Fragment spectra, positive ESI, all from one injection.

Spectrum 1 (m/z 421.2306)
109.102:176[C8H13+] 123.116:171 146.980:681[C2H5NaO4P+] 147.118:273[C11H15+] 149.133:211[C11H17+] 203.044:240 221.056:534 285.219:177 321.143:999[C12H27NaO6P+ loss of C6H12O] 421.231:841[precursor]
[M+Na]+ of C18H39O7P, probably Tri(butoxyethyl)phosphate, CCCCOCCOP(=O)(OCCOCCCC)OCCOCCCC. Class: Organic phosphoric acids and derivatives. Eluted at 8.2 min.
Possible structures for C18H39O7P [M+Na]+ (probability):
- Tri(butoxyethyl)phosphate, CCCCOCCOP(=O)(OCCOCCCC)OCCOCCCC, p=0.85
- tris[2-(2-methylpropoxy)ethyl] phosphate, CC(C)COCCOP(=O)(OCCOCC(C)C)OCCOCC(C)C, p=0.05
- not listed, p=0.10

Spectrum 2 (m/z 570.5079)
245.228:160[C18H29+] 250.253:136[C17H32N+] 262.253:952[C18H32N+] 263.250:255 280.263:999[C18H34NO+] 281.267:220 298.274:482[C18H36NO2+] 299.269:140 534.488:160[C34H64NO3+ loss of 2 H2O] 552.496:429[C34H66NO4+ loss of H2O]
Ion C34H68NO5+, likely [M+H]+ of C34H67NO5; structure open. Eluted at 8.6 min.

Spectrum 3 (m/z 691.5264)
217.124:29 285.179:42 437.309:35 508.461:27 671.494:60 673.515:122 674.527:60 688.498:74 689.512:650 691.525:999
Precursor loses H2O to 673.515. Formula candidates: C40H71N2O7+ 0.11. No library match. Eluted at 8.0 min.

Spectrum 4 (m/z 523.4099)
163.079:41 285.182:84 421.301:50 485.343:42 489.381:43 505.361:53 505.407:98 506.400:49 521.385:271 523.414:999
No confident formula. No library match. Eluted at 8.5 min.

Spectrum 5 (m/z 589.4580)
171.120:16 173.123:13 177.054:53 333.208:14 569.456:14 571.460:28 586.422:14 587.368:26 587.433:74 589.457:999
Best ion formula, uncertain: C35H66KO4+. This ion alone may not settle the call. Eluted at 8.3 min.

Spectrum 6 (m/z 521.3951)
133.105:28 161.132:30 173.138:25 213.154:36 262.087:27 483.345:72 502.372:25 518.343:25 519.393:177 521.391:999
No confident formula. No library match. Eluted at 8.4 min.

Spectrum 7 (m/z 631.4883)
203.176:20 321.239:454 322.239:70 333.238:999[C19H34NaO3+] 334.243:181 335.249:50 629.423:57 629.471:68 629.516:39 631.485:228[precursor]
Ion C37H68NaO6+, likely [M+Na]+ of C37H68O6; structure open. Class: Fatty Acyls. Eluted at 8.4 min.
Possible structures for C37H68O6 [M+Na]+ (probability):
- CCCCCCC(O)CC=CCCCCCCCC(=O)OCOC(=O)CCCCCCCC=CCC(O)CCCCCC, p=0.25
- CCCCCC=CCC(O)CCCCCCCCC(=O)OCOC(=O)CCCCCCCCC(O)CC=CCCCCC, p=0.06
- not listed, p=0.69

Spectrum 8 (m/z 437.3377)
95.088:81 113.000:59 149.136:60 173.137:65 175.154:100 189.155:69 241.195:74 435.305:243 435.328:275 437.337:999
Best ion formula, uncertain: C28H46NaO2+. This ion alone may not settle the call. Eluted at 8.2 min.

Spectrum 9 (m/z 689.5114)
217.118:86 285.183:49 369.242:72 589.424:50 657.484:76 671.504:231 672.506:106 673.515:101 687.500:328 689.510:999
Precursor loses H2O to 671.504, CH4O to 657.484. Formula candidates: C37H73N2O7S+ 0.26. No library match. Eluted at 8.0 min.

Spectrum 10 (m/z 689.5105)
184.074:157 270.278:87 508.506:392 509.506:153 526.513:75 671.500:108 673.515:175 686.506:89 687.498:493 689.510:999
Precursor loses H2O to 671.500. Formula candidates: C40H69N2O7+ 0.12. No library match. Eluted at 8.5 min.

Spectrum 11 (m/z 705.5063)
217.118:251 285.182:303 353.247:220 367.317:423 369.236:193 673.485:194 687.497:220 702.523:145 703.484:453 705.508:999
Precursor loses H2O to 687.497, CH4O to 673.485. Formula candidates: C40H69N2O8+ 0.14. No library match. Eluted at 8.0 min.

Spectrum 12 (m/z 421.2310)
121.100:209 146.982:930[C2H5NaO4P+] 161.131:214 179.109:237 203.042:239 219.133:275 221.053:501 321.142:839[C12H27NaO6P+ loss of C6H12O] 322.148:213 421.233:999[precursor]
Tentatively Tri(butoxyethyl)phosphate, CCCCOCCOP(=O)(OCCOCCCC)OCCOCCCC (C18H39O7P, [M+Na]+). Class: Organic phosphoric acids and derivatives. Eluted at 8.1 min.
Possible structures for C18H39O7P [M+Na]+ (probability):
- Tri(butoxyethyl)phosphate, CCCCOCCOP(=O)(OCCOCCCC)OCCOCCCC, p=0.64
- not listed, p=0.36

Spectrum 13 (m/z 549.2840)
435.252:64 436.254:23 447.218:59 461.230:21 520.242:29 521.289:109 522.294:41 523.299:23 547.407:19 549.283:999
Precursor loses CO to 521.289. Formula candidates: C33H41O7+ 0.15. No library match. Eluted at 8.4 min.

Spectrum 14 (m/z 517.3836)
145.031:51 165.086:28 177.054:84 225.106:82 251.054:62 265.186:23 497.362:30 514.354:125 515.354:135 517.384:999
The ion is C30H54NaO5+. A better scan would help confirm this. Eluted at 8.2 min.

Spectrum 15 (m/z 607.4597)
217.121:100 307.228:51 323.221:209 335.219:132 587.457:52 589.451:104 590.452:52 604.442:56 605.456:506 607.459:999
Precursor loses H2O to 589.451, HF to 587.457. Formula candidates: C35H63N2O6+ 0.19. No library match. Eluted at 8.5 min.

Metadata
Source given for the study: animalia
Mass spectrometer: maXis
Preparation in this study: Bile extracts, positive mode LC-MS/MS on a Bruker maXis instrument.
Method: positive mode LC-MS/MS, maXis
Material: feces
Project: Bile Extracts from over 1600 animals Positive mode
